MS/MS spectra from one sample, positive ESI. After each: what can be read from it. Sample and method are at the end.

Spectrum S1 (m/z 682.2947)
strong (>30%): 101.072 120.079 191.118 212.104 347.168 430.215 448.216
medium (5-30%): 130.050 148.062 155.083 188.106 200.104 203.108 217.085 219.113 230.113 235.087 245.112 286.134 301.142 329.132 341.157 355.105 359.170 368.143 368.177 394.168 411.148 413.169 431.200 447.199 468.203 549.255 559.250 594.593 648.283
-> Low-mass fragments fit 130.050 C5H8NO3+, 101.072 C4H9N2O+. Retention time: 1.8 min.

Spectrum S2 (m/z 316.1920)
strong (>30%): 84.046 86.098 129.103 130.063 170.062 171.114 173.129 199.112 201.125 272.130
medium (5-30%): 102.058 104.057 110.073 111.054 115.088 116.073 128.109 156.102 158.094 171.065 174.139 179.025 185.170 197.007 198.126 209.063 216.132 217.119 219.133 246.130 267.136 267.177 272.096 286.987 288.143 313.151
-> Low-mass fragments fit 115.088 C5H11N2O+, 84.046 C4H6NO+. Retention time: 1.6 min.

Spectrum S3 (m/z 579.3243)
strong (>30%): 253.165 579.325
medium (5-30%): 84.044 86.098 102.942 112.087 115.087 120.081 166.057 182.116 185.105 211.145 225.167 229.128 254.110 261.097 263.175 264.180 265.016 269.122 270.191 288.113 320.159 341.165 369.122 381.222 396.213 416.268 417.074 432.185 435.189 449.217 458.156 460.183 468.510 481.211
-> Low-mass fragments fit 120.081 C8H10N+, 115.087 C5H11N2O+, 86.098 C5H12N+. Retention time: 1.5 min.

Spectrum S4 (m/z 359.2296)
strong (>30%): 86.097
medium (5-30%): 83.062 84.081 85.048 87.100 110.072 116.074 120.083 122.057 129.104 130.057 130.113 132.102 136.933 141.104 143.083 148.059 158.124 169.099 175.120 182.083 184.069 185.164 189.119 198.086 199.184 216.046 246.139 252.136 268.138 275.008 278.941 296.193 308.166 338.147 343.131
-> Low-mass fragments fit 129.104 C6H13N2O+, 120.083 C8H10N+, 86.097 C5H12N+, 84.081 C5H10N+, 83.062 C4H7N2+. Retention time: 1.9 min.

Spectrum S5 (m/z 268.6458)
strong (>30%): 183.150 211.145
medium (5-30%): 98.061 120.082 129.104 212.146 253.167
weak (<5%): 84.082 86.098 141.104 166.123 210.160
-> No annotation. Retention time: 1.9 min.

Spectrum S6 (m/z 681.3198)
strong (>30%): 84.044 [C4H6NO+] 101.073 120.082 [C8H10N+] 191.118 [C11H15N2O+] 212.105 [C9H14N3O3+] 213.089 216.098 [C8H14N3O4+] 219.114 [C12H15N2O2+] 230.115 335.161 347.174 430.213
medium (5-30%): 185.094 [C8H13N2O3+] 195.077 [C9H11N2O3+] 200.107 [C13H14NO+] 202.122 217.080 234.112 [C9H12N7O+] 236.141 [C12H18N3O2+] 301.149 317.144 318.136 323.133 340.160 341.153 348.179 403.195 428.176 431.207 445.205 448.225 449.226 559.264 663.320 675.328 681.328 [C29H45N8O11+ (precursor)]
-> Ion C29H45N8O11+, likely [M+H]+ of C29H44N8O11; structure open. Retention time: 1.4 min.
Chance of each structure for C29H44N8O11 [M+H]+: CC(NC(=O)C(N)Cc1ccccc1)C(=O)NC(CCC(N)=O)C(=O)NC(C(=O)NC(CCC(N)=O)C(=O)NC(CO)C(=O)O)C(C)O (in silico): 19%; something else: 81%

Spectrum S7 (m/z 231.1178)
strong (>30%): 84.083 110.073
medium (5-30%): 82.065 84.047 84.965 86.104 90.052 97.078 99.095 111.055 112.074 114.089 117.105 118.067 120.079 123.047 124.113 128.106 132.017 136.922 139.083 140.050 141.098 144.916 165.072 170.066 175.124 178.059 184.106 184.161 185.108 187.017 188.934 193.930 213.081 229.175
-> Low-mass fragments fit 124.113 C8H14N+, 82.065 C5H8N+. Retention time: 1.0 min.

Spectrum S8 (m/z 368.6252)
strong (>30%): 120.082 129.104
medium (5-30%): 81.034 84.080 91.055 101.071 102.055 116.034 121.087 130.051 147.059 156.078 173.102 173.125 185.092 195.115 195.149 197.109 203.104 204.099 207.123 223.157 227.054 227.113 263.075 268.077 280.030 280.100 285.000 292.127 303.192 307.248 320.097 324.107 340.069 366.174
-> Low-mass fragments fit 130.051 C5H8NO3+, 129.104 C6H13N2O+, 120.082 C8H10N+, 116.034 C4H6NO3+, 102.055 C4H8NO2+, 101.071 C4H9N2O+, 91.055 C7H7+, 81.034 C5H5O+. Retention time: 1.4 min.

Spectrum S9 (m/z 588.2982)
strong (>30%): 86.098 [C5H12N+] 87.058 185.165 [C10H21N2O+] 213.164 [C16H21+] 216.101 [C9H10N7+] 244.095
medium (5-30%): 84.044 [C4H6NO+] 97.031 115.035 130.067 [C9H8N+] 140.070 186.170 221.133 [C17H17+] 226.081 229.067 245.106 262.145 267.137 272.091 306.043 312.151 325.169 [C17H25O6+] 327.208 [C20H27N2O2+] 341.115 [C15H19NO8+•] 347.146 [C14H23N2O8+] 357.178 358.129 [C14H20N3O8+] 359.108 [C14H19N2O9+] 360.123 363.189 [C14H27N4O7+] 376.145 [C8H22N7O10+] 413.008 438.151 455.177 [C19H27N4O9+] 471.209 [C20H31N4O9+] 571.278 [C24H39N6O10+ (NH3 lost)]
-> Ion formula probably C24H42N7O10+. This scan alone may not settle the call. Retention time: 1.5 min.

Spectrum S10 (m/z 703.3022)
strong (>30%): 217.102 231.114 [C13H15N2O2+] 616.272 703.304 [C29H44N8NaO11+ (precursor)]
medium (5-30%): 105.065 120.084 177.108 188.102 [C5H15N3NaO3+] 199.072 205.101 216.099 218.105 221.128 222.130 [C16H16N+] 232.115 234.112 249.124 301.119 305.121 309.127 318.129 329.129 346.146 360.152 361.167 362.164 378.164 379.162 416.165 417.151 443.179 503.211 559.231 571.252 645.212 701.357
-> Ion formula probably C29H44N8NaO11+. Another ion of the same compound would help confirm this. Retention time: 1.5 min.

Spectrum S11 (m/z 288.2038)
strong (>30%): 86.098 [C5H12N+] 175.120 [C6H15N4O2+]
medium (5-30%): 84.046 [C4H6NO+] 86.059 112.088 [C5H10N3+] 115.087 [C5H11N2O+] 116.072 [C5H10NO2+] 123.046 129.102 [C6H13N2O+] 130.100 136.078 158.094 [C6H12N3O2+] 176.124 185.162 253.169 [C12H21N4O2+ (H2O + NH3 lost)] 288.207 [C12H26N5O3+ (precursor)]
weak (<5%): 84.080 95.058 114.095 116.092 120.081 [C8H10N+] 143.082 156.113 [C7H14N3O+] 173.122 181.090 194.125 214.113 229.150 270.196
-> Likely isoleucylarginine, CCC(C)C(N)C(=O)NC(CCCN=C(N)N)C(=O)O or a close isomer (C12H25N5O3, [M+H]+). Likely class: Carboxylic acids and derivatives. Retention time: 1.4 min.
Chance of each structure for C12H25N5O3 [M+H]+: LR dipeptide, CC(C)CC(N)C(=O)NC(CCCN=C(N)N)C(=O)O: 24%; isoleucylarginine, CCC(C)C(N)C(=O)NC(CCCN=C(N)N)C(=O)O: 13%; something else: 63%

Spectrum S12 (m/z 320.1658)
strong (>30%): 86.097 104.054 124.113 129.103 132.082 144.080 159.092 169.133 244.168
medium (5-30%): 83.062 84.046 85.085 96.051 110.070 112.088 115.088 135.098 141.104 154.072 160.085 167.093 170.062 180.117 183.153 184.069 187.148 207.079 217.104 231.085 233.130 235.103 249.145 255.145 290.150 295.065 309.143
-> Low-mass fragments fit 159.092 C10H11N2+, 132.082 C9H10N+, 124.113 C8H14N+, 115.088 C5H11N2O+, 86.097 C5H12N+, 84.046 C4H6NO+, 83.062 C4H7N2+. Retention time: 1.7 min.

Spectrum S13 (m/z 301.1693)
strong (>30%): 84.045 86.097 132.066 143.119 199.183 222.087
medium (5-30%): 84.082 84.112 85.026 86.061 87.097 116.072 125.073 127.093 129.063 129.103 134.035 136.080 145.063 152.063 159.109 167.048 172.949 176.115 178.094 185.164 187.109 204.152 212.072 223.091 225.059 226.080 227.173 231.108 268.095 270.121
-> Low-mass fragments fit 125.073 C6H9N2O+, 116.072 C5H10NO2+, 86.097 C5H12N+, 86.061 C4H8NO+, 84.082 C5H10N+, 84.045 C4H6NO+. Retention time: 1.8 min.

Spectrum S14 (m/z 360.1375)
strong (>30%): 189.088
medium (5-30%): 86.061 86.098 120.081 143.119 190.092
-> Low-mass fragments fit 120.081 C8H10N+, 86.098 C5H12N+, 86.061 C4H8NO+. Retention time: 1.5 min.

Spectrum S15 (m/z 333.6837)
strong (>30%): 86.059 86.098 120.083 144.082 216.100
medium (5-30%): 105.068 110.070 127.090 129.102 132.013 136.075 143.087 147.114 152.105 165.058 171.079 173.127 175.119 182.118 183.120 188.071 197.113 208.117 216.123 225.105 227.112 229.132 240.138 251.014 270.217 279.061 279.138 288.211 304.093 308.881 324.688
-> Low-mass fragments fit 86.098 C5H12N+. Retention time: 2.1 min.

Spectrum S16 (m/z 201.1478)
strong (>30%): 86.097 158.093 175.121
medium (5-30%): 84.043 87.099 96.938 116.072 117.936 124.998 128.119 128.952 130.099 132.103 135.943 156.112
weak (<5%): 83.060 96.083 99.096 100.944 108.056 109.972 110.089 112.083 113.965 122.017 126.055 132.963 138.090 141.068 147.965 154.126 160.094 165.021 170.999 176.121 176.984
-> Low-mass fragments fit 132.103 C6H14NO2+. Retention time: 1.3 min.

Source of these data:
Organism or sample type: Enterococcus faecalis
Instrument: maXis
Study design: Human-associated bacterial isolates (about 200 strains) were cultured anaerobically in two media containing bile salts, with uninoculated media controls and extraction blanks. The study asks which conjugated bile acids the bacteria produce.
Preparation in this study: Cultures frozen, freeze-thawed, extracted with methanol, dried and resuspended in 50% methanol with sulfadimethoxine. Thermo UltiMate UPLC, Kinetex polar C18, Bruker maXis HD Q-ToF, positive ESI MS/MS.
Strain: Enterococcus faecalis ERV103
Extract: methanol
Material: bacterial culture
Medium: fecal culture medium with bile salts
Method: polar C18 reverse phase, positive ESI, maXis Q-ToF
Time: 72 h anaerobic incubation
Project: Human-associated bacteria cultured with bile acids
